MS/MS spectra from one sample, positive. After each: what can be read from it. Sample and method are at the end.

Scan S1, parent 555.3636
{555.3642, 9999}[C29H51N2O8+ precursor] {216.1228, 4470}[C10H18NO4+] {298.2006, 3679}[C16H28NO4+] {84.0805, 2312}[C5H10N+] {123.1170, 1981}[C9H15+] {140.1429, 1907}[C9H18N+] {58.0653, 1899}[C3H8N+] {423.3255, 1665} {159.0648, 1271}[C7H11O4+] {166.1581, 1207}[C11H20N+] {341.2443, 843}[C18H33N2O4+] {242.1377, 369}[C12H20NO4+] {115.0394, 353}[C5H7O3+] {102.0906, 316}[C5H12NO+]
Result: Likely formula C29H50N2O8 ([M+H]+, ion C29H51N2O8+). RT = 380 s

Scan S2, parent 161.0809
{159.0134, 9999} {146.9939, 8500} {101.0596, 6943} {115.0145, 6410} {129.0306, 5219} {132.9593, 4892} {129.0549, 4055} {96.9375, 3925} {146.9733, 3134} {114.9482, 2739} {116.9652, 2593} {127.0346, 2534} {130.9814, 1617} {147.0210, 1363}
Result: Likely formula C7H12O4 ([M+H]+, ion C7H13O4+). Some main peaks are unassigned, so the spectrum may be mixed. RT = 315 s

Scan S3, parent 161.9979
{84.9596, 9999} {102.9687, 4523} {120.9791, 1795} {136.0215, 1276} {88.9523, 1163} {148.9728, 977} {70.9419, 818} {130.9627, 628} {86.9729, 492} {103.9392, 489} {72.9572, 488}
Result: Likely inorganic or metal-containing ion. RT = 484 s

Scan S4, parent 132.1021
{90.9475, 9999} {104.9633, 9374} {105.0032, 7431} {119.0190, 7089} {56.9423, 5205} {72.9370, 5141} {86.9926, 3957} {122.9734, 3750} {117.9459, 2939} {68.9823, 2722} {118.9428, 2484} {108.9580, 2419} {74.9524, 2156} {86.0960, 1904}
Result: Likely inorganic or metal-containing ion. RT = 407 s

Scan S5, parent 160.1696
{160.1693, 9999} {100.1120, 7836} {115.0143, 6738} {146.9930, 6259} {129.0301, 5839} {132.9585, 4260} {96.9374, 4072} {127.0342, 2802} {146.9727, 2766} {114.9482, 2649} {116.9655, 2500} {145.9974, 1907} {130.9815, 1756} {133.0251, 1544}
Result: Likely formula C9H21NO ([M+H]+, ion C9H22NO+). Some main peaks are unassigned, so the spectrum may be mixed. RT = 375 s

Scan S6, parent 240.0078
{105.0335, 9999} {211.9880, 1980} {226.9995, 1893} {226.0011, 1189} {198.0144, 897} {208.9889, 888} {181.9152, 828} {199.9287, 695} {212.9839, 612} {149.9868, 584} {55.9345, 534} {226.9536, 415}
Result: Formula candidates: C8H6N3O4S+ (score 0.15, explains 49%). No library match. RT = 474 s

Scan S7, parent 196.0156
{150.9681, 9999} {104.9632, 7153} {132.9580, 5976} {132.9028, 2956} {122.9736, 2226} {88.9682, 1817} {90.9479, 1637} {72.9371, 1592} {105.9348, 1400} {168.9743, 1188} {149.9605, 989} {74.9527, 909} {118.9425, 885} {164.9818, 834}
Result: Likely inorganic or metal-containing ion. RT = 484 s

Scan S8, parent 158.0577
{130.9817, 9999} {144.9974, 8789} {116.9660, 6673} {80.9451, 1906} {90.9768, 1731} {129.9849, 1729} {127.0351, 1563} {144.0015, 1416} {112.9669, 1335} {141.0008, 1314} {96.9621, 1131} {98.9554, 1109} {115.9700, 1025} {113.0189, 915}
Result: Formula: undetermined. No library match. RT = 335 s

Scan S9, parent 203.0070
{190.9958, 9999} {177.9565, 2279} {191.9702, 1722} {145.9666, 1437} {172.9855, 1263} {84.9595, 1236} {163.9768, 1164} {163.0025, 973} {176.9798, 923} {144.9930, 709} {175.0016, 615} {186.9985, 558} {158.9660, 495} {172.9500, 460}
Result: Likely inorganic or metal-containing ion. RT = 285 s

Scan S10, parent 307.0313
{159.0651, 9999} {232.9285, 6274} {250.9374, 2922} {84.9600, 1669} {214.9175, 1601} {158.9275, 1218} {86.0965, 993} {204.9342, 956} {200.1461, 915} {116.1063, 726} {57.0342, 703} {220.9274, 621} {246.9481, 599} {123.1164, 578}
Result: Formula: undetermined. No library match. RT = 450 s

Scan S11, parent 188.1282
{156.1019, 9999}[C8H14NO2+] {139.0754, 7817}[C8H11O2+] {111.0804, 4748}[C7H11O+] {83.0855, 4731}[C6H11+] {173.9931, 2768} {174.1120, 2512}[C8H16NO3+] {128.1063, 2488}[C7H14NO+] {174.9937, 1894} {84.9598, 1620} {157.0840, 1432} {142.9374, 1359} {92.9494, 1355} {138.0917, 1121}[C8H12NO+] {145.9983, 908}
Result: Likely formula C9H17NO3 ([M+H]+, ion C9H18NO3+). RT = 341 s.
Candidates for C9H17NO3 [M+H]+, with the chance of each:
methyl 8-amino-8-oxooctanoate, COC(=O)CCCCCCC(N)=O (0.35)
9-amino-9-oxononanoic acid, NC(=O)CCCCCCCC(=O)O (0.04)
not listed (0.61)

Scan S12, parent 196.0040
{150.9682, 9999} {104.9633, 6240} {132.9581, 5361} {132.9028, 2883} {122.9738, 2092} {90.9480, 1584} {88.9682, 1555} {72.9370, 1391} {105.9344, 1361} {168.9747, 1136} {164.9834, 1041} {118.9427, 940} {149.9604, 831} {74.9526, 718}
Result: Likely inorganic or metal-containing ion. RT = 525 s

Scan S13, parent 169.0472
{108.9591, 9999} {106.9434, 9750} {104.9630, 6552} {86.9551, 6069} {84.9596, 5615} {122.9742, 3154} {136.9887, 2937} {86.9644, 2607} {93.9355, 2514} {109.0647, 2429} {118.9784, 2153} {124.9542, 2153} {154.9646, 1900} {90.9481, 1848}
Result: Likely inorganic or metal-containing ion. RT = 395 s

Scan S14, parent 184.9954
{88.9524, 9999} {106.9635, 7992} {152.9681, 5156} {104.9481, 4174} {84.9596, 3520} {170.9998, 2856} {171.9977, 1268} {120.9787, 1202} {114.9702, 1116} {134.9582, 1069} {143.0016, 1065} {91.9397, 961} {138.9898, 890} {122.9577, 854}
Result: Likely inorganic or metal-containing ion. RT = 276 s

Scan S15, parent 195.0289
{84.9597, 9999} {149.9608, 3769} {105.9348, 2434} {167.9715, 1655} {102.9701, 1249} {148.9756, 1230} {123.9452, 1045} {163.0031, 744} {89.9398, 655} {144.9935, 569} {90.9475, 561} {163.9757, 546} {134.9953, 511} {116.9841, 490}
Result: Likely inorganic or metal-containing ion. RT = 317 s

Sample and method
Species named by the depositors: Mus musculus
Instrument: Q Exactive HF
Title: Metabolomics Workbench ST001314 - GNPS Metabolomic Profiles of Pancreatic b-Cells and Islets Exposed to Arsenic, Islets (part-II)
